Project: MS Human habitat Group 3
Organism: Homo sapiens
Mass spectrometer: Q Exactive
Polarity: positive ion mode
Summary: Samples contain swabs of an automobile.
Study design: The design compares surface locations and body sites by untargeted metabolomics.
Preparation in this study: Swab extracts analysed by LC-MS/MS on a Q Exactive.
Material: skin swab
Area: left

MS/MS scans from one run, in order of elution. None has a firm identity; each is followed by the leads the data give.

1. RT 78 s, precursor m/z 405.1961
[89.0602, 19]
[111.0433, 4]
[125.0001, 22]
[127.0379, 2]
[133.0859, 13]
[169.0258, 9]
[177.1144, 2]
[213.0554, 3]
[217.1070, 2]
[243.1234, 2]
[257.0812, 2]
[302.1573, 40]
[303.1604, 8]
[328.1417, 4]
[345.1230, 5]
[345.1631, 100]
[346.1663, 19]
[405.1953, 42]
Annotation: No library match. No formula scored well. By mass alone: 89.0602 C4H9O2+. Possible markers: 89.0602 (polyethylene glycol unit).

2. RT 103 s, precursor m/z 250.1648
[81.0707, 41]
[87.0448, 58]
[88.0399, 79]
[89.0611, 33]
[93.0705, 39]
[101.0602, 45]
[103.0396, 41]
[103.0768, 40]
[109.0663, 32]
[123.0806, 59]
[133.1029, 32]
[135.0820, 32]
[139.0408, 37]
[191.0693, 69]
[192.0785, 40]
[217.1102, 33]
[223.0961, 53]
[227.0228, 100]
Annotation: Tentative composition C11H24NO5+. This ion alone may not settle the call. Much of the strong signal is not assigned to this ion.

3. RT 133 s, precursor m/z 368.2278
[87.0446, 42] C4H7O2+
[89.0603, 44] C4H9O2+
[95.0497, 6] C6H7O+
[95.0859, 6] C7H11+
[99.0444, 11] C5H7O2+
[101.0601, 8] C5H9O2+
[103.0394, 100] C4H7O3+
[103.0757, 11] C5H11O2+
[117.0563, 14]
[131.0706, 6] C6H11O3+
[133.0860, 27]
[147.0669, 10]
[159.0651, 9] C7H11O4+
[176.0457, 8]
[177.1121, 6]
[325.1847, 11]
[352.1971, 12] C15H30NO8+ (loss of CH4)
[368.2276, 41] C16H34NO8+ precursor
Annotation: Tentative composition C16H34NO8+. This ion alone may not settle the call.

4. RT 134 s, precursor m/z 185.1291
[79.0549, 6] C6H7+ (loss of C3H10N2O2)
[81.0705, 10] C6H9+ (loss of C3H8N2O2)
[82.0657, 7] C5H8N+ (loss of C4H9NO2)
[86.0970, 6] C5H12N+ (loss of C4H5NO2)
[95.0860, 5] C7H11+ (loss of C2H6N2O2)
[99.0808, 3] C6H11O+ (loss of C3H6N2O)
[107.0859, 7] C8H11+ (loss of CH6N2O2)
[121.1014, 7]
[123.0807, 5] C8H11O+ (loss of CH6N2O)
[123.1170, 4]
[124.1124, 4] C8H14N+ (loss of CH3NO2)
[125.0598, 4] C7H9O2+ (loss of C2H8N2)
[125.0962, 3] C8H13O+ (loss of CH4N2O)
[139.1118, 3]
[142.1227, 33] C8H16NO+ (loss of HNCO)
[153.0547, 3]
[168.1014, 3] C9H14NO2+ (loss of NH3)
[185.1286, 100] C9H17N2O2+ precursor
Annotation: Likely formula C9H16N2O2 ([M+H]+, ion C9H17N2O2+).

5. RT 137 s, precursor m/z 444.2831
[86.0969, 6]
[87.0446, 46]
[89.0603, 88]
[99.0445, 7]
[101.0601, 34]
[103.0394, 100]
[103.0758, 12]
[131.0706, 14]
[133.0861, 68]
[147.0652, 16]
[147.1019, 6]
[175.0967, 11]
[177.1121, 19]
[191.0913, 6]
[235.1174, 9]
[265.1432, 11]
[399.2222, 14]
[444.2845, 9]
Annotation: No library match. No formula scored well. By mass alone: 147.1019 C7H15O3+, 131.0706 C6H11O3+, 103.0758 C5H11O2+, 103.0394 C4H7O3+, 101.0601 C5H9O2+, 99.0445 C5H7O2+, 89.0603 C4H9O2+, 87.0446 C4H7O2+, 86.0969 C5H12N+. Possible markers: 89.0603 (polyethylene glycol unit).

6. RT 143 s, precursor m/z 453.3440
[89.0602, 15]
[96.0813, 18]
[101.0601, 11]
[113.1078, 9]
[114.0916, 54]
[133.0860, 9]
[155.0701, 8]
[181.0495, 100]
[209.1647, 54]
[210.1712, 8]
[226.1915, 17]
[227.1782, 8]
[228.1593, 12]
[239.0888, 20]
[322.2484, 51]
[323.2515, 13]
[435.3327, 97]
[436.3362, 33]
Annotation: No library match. No formula scored well. By mass alone: 114.0916 C6H12NO+, 113.1078 C6H13N2+, 101.0601 C5H9O2+, 96.0813 C6H10N+, 89.0602 C4H9O2+.

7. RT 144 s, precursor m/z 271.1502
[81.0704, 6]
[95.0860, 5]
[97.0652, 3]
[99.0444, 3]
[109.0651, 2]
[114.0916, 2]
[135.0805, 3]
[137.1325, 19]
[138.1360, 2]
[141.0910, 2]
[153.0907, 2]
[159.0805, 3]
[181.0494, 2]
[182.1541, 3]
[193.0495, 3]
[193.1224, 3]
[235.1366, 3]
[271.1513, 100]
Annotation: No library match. No formula scored well. By mass alone: 95.0860 C7H11+, 81.0704 C6H9+.

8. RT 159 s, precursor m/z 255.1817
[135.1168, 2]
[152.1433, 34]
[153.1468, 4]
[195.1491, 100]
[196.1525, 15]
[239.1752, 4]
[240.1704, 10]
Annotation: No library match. Formula candidates: C12H23N4O2+ (score 0.61, explains 75%). Under C12H23N4O2+: assigned ions: 195.1491 C11H19N2O+, 152.1433 C10H18N+.

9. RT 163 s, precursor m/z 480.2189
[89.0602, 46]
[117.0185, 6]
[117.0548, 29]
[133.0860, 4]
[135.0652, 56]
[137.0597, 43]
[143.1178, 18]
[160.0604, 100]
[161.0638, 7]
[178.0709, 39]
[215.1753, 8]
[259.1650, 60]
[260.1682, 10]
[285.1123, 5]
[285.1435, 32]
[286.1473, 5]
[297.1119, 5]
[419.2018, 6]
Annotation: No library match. No formula scored well. By mass alone: 143.1178 C7H15N2O+, 117.0548 C5H9O3+, 117.0185 C4H5O4+, 89.0602 C4H9O2+. Possible markers: 89.0602 (polyethylene glycol unit).

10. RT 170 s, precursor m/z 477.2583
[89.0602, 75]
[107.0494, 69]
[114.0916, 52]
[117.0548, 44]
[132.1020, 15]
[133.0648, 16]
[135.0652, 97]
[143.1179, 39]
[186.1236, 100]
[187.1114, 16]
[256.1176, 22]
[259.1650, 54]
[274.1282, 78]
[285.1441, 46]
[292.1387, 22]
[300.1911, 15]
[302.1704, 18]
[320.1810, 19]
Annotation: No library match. No formula scored well. By mass alone: 143.1179 C7H15N2O+, 132.1020 C6H14NO2+, 117.0548 C5H9O3+, 114.0916 C6H12NO+, 107.0494 C7H7O+, 89.0602 C4H9O2+. Possible markers: 89.0602 (polyethylene glycol unit).

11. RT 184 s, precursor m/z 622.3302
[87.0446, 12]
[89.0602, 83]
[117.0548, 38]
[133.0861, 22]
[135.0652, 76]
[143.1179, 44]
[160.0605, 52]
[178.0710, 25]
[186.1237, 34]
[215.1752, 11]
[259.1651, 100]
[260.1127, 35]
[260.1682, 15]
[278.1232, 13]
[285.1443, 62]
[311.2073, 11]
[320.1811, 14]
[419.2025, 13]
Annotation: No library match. No formula scored well. By mass alone: 143.1179 C7H15N2O+, 117.0548 C5H9O3+, 89.0602 C4H9O2+, 87.0446 C4H7O2+. Possible markers: 89.0602 (polyethylene glycol unit).

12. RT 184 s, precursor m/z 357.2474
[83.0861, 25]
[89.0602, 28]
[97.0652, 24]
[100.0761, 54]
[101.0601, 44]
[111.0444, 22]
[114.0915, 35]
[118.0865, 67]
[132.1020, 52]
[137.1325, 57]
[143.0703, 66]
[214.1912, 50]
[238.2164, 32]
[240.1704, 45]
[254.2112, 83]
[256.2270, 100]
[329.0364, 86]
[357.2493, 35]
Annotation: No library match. No formula scored well. By mass alone: 143.0703 C7H11O3+, 137.1325 C10H17+, 132.1020 C6H14NO2+, 118.0865 C5H12NO2+, 114.0915 C6H12NO+, 111.0444 C6H7O2+, 101.0601 C5H9O2+, 100.0761 C5H10NO+, 97.0652 C6H9O+, 89.0602 C4H9O2+, 83.0861 C6H11+. Possible markers: 89.0602 (polyethylene glycol unit).

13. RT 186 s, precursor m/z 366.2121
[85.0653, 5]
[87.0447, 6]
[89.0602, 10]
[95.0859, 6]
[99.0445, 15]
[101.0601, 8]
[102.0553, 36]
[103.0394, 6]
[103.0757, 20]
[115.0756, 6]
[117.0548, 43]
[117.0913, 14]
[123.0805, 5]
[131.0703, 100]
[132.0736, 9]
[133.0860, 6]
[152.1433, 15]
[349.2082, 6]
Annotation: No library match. Formula candidates: C16H32NO8+ (score 0.86, explains 93%). Under C16H32NO8+: peaks explained: 152.1433 C10H18N+, 131.0703 C6H11O3+, 123.0805 C8H11O+, 117.0913 C6H13O2+, 117.0548 C5H9O3+, 115.0756 C6H11O2+, 103.0757 C5H11O2+, 103.0394 C4H7O3+, 101.0601 C5H9O2+, 99.0445 C5H7O2+, 95.0859 C7H11+, 89.0602 C4H9O2+, 87.0447 C4H7O2+, 85.0653 C5H9O+.

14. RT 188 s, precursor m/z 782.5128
[81.0339, 3]
[87.0446, 20] C4H7O2+
[89.0602, 100] C4H9O2+
[90.0635, 5]
[101.0602, 5] C5H9O2+
[103.0394, 5] C4H7O3+
[103.0758, 8] C5H11O2+
[117.0911, 4]
[129.0910, 2]
[131.0705, 5] C6H11O3+
[133.0860, 67]
[134.0893, 4]
[147.1015, 6] C7H15O3+
[175.0967, 3]
[177.1120, 18]
[191.1275, 3]
[221.1375, 3]
[447.3447, 3]
Annotation: Tentative composition C35H76NO17+.

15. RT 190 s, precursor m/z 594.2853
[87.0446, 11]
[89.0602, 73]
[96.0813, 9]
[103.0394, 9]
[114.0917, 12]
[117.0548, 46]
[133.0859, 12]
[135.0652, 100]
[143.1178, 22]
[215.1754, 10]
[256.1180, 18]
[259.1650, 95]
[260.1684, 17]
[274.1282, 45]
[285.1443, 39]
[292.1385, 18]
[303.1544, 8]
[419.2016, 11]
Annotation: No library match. No formula scored well. By mass alone: 143.1178 C7H15N2O+, 117.0548 C5H9O3+, 114.0917 C6H12NO+, 103.0394 C4H7O3+, 96.0813 C6H10N+, 89.0602 C4H9O2+, 87.0446 C4H7O2+. Possible markers: 89.0602 (polyethylene glycol unit).

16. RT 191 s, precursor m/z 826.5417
[79.0555, 3]
[81.0342, 5] C5H5O+
[83.0504, 3]
[86.0976, 3]
[87.0446, 22] C4H7O2+
[89.0602, 100] C4H9O2+
[90.0636, 4]
[95.0506, 4]
[101.0602, 6] C5H9O2+
[103.0395, 6] C4H7O3+
[103.0759, 6] C5H11O2+
[107.0716, 3]
[131.0704, 6] C6H11O3+
[133.0860, 69]
[134.0911, 3]
[147.1014, 6] C7H15O3+
[175.0985, 3]
[177.1121, 18]
Annotation: Likely formula C37H76O18 ([M+NH4]+, ion C37H80NO18+). Likely class: Organooxygen compounds.
Possible structures for C37H76O18 [M+NH4]+ (probability): CCCOCCOCCOCCOCCOCCOCCOCCOCCOCCOCCOCCOCCOCCOCCOCCOCCOCCO, p=30%; other, p=70%

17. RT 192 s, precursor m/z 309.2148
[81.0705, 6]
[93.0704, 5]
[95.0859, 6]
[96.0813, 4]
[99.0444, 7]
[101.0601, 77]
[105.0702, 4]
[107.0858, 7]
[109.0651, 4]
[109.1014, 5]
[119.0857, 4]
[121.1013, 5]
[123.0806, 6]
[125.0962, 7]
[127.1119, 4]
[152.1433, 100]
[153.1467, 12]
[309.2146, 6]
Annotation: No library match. No formula scored well. By mass alone: 152.1433 C10H18N+, 125.0962 C8H13O+, 109.1014 C8H13+, 107.0858 C8H11+, 101.0601 C5H9O2+, 99.0444 C5H7O2+, 95.0859 C7H11+, 81.0705 C6H9+.

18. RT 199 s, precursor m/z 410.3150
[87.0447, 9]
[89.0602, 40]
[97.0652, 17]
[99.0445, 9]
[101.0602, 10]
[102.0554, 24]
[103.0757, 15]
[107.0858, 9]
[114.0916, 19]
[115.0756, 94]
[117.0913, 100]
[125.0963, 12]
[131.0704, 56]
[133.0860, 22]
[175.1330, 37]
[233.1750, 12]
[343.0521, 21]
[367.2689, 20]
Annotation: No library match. No formula scored well. By mass alone: 131.0704 C6H11O3+, 125.0963 C8H13O+, 117.0913 C6H13O2+, 115.0756 C6H11O2+, 114.0916 C6H12NO+, 107.0858 C8H11+, 103.0757 C5H11O2+, 102.0554 C4H8NO2+, 101.0602 C5H9O2+, 99.0445 C5H7O2+, 97.0652 C6H9O+, 89.0602 C4H9O2+, 87.0447 C4H7O2+. Possible markers: 89.0602 (polyethylene glycol unit).

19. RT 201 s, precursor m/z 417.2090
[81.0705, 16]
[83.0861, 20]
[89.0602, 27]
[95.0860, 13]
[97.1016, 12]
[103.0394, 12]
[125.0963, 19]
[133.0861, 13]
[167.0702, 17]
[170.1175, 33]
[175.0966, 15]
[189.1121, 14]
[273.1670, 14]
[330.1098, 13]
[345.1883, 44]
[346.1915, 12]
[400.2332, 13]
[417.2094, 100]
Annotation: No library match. No formula scored well. By mass alone: 125.0963 C8H13O+, 103.0394 C4H7O3+, 97.1016 C7H13+, 95.0860 C7H11+, 89.0602 C4H9O2+, 83.0861 C6H11+, 81.0705 C6H9+. Possible markers: 89.0602 (polyethylene glycol unit).

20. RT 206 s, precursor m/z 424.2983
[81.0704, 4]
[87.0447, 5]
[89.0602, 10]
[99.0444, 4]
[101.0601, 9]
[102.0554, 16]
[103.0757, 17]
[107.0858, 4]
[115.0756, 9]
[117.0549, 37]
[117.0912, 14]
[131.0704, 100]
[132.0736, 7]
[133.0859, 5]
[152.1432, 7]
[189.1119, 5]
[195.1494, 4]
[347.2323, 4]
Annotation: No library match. No formula scored well. By mass alone: 152.1432 C10H18N+, 131.0704 C6H11O3+, 117.0912 C6H13O2+, 117.0549 C5H9O3+, 115.0756 C6H11O2+, 103.0757 C5H11O2+, 102.0554 C4H8NO2+, 101.0601 C5H9O2+, 89.0602 C4H9O2+, 87.0447 C4H7O2+.

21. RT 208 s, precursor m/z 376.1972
[81.0705, 9] C6H9+
[83.0861, 38] C6H11+
[86.0606, 15] C4H8NO+
[89.0602, 11] C4H9O2+
[95.0495, 9] C6H7O+
[95.0859, 8] C7H11+
[101.0601, 21] C5H9O2+
[101.0965, 12] C6H13O+
[107.0859, 8] C8H11+
[111.0444, 22] C6H7O2+
[129.0547, 20] C6H9O3+
[130.0500, 100] C5H8NO3+
[135.0805, 21] C9H11O+
[143.1176, 9]
[147.0651, 15] C6H11O4+
[209.1171, 17] C12H17O3+ (loss of C5H13NO5)
[211.1324, 9] C12H19O3+ (loss of C5H11NO5)
[229.1426, 11]
Annotation: Tentative composition C17H30NO8+.

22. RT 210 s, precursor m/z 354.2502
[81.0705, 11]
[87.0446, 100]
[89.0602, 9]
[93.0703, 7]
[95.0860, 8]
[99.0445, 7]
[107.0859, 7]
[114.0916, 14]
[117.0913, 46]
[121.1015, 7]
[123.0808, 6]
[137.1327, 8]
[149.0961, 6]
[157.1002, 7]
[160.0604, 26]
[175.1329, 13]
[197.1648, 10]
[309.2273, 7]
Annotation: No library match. No formula scored well. By mass alone: 149.0961 C10H13O+, 137.1327 C10H17+, 123.0808 C8H11O+, 121.1015 C9H13+, 117.0913 C6H13O2+, 114.0916 C6H12NO+, 107.0859 C8H11+, 99.0445 C5H7O2+, 95.0860 C7H11+, 93.0703 C7H9+, 89.0602 C4H9O2+, 87.0446 C4H7O2+, 81.0705 C6H9+.

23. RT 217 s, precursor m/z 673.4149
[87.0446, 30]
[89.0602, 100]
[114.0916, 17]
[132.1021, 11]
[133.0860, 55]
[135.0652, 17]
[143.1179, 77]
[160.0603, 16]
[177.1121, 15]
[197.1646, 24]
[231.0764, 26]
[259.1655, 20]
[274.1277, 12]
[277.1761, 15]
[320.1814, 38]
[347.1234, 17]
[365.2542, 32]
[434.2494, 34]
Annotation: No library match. No formula scored well. By mass alone: 143.1179 C7H15N2O+, 132.1021 C6H14NO2+, 114.0916 C6H12NO+, 89.0602 C4H9O2+, 87.0446 C4H7O2+. Possible markers: 89.0602 (polyethylene glycol unit).

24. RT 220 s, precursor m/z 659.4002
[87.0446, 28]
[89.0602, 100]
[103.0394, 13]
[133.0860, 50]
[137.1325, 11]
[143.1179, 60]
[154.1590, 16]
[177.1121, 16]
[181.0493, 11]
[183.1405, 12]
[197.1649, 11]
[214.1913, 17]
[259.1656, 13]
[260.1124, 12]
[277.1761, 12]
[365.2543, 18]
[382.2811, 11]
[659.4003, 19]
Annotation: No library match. No formula scored well. By mass alone: 154.1590 C10H20N+, 143.1179 C7H15N2O+, 137.1325 C10H17+, 103.0394 C4H7O3+, 89.0602 C4H9O2+, 87.0446 C4H7O2+. Possible markers: 89.0602 (polyethylene glycol unit).

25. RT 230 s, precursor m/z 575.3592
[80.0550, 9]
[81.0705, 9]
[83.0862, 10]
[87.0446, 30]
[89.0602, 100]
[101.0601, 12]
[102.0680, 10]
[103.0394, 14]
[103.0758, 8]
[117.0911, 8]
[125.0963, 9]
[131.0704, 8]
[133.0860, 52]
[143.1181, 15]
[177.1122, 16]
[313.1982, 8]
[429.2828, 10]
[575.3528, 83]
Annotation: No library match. No formula scored well. By mass alone: 143.1181 C7H15N2O+, 131.0704 C6H11O3+, 125.0963 C8H13O+, 117.0911 C6H13O2+, 103.0758 C5H11O2+, 103.0394 C4H7O3+, 101.0601 C5H9O2+, 89.0602 C4H9O2+, 87.0446 C4H7O2+, 83.0862 C6H11+, 81.0705 C6H9+. Possible markers: 89.0602 (polyethylene glycol unit).
